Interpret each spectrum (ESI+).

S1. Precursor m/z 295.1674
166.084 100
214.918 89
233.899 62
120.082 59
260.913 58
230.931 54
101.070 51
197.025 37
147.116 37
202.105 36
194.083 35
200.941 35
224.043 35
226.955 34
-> Best ion formula, uncertain: C15H23N2O4+. The call may need more than this one scan. Much of the strong signal is not assigned to this ion. tR 1.9 min.

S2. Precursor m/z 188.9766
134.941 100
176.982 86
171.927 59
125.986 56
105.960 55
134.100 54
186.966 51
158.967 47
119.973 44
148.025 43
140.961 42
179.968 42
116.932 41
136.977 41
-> Likely inorganic or metal-containing ion. (p = 0.65). tR 1.9 min.

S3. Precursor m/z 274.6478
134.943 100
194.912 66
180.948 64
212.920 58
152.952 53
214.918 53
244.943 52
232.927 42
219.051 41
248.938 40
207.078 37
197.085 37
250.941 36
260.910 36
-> Likely inorganic or metal-containing ion. (p = 0.65). tR 2.2 min.

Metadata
Species: Homo sapiens
Instrument: maXis
Preparation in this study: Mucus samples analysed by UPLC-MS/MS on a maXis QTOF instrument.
Sample: material: lung mucus (sputum)
Title: CF sinusitis samples
